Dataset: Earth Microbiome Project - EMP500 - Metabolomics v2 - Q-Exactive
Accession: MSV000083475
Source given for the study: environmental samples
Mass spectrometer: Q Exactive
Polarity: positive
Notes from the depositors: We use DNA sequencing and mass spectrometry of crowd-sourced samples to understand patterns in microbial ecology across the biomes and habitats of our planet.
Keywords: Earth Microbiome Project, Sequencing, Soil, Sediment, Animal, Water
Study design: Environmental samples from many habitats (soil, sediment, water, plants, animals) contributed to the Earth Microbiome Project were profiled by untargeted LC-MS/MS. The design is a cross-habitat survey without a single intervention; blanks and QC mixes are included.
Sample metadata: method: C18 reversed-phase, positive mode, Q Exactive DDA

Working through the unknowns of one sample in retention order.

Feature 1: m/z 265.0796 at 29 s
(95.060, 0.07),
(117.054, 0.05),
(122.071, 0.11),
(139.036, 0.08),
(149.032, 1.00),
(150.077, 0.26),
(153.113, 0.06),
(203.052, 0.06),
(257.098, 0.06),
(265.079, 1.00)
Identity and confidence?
[M+Na]+ of C10H14N2O5; best candidate, uncertain: Thymidine, Cc1cn(C2CC(O)C(CO)O2)c(=O)[nH]c1=O.
Chance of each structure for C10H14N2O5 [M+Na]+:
  0.58 Thymidine, Cc1cn(C2CC(O)C(CO)O2)c(=O)[nH]c1=O
  0.06 Cc1cn(C2OCC(O)C2CO)c(=O)nc1O
  0.36 none of these
Peak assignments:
  265.079 = precursor
  149.032 = C5H6N2NaO2+
  139.036 = C5H8NaO3+
  117.054 = C5H9O3+
  95.060 = C5H7N2+

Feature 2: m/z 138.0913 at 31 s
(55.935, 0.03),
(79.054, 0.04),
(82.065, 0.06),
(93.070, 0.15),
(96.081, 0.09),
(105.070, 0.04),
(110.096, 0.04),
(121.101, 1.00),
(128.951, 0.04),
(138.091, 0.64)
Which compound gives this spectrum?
Ion formula C8H12NO+; adduct and structure open.

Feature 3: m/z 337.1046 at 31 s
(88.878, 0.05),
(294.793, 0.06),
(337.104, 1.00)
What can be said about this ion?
Ion formula C18H18NaO5+; adduct and structure open. Another ion of the same compound would help confirm this.

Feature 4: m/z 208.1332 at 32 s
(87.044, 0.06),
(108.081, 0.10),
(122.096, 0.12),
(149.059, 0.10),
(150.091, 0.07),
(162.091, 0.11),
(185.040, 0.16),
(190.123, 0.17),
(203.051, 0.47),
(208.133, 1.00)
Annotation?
Ion formula C12H18NO2+; adduct and structure open.
Peak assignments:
  208.133 = precursor
  190.123 = C12H16NO+
  162.091 = C10H12NO+
  150.091 = C9H12NO+
  149.059 = C9H9O2+
  122.096 = C8H12N+
  108.081 = C7H10N+
  87.044 = C4H7O2+

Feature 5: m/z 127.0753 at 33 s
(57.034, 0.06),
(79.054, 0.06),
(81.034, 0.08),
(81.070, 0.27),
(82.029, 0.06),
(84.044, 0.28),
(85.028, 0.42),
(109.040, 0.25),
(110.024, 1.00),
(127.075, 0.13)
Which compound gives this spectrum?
Ion formula C7H11O2+; adduct and structure open.

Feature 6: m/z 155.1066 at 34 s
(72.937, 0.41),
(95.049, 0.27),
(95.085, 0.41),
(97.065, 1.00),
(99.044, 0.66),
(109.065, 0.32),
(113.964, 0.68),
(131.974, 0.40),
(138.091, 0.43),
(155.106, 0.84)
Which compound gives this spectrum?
Likely formula C9H14O2 ([M+H]+, ion C9H15O2+).
Peak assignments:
  155.106 = precursor
  109.065 = C7H9O+
  99.044 = C5H7O2+
  97.065 = C6H9O+
  95.085 = C7H11+
  95.049 = C6H7O+

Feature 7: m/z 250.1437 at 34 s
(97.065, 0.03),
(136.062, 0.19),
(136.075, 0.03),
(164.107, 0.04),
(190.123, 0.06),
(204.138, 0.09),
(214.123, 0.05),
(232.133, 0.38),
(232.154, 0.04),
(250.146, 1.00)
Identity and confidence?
Mass differences fit H2O to 232.133, 2 H2O to 214.123, CH2O2 to 204.138, C2H4O2 to 190.123. Small ions: 164.107 C10H14NO+, 136.075 C8H10NO+, 97.065 C6H9O+.

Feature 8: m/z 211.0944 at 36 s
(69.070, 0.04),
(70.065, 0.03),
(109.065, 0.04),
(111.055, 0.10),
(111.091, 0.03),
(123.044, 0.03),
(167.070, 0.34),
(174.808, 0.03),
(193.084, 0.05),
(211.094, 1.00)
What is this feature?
Mass differences fit H2O to 193.084. Small ions: 167.070 C9H11O3+, 70.065 C4H8N+, 69.070 C5H9+.
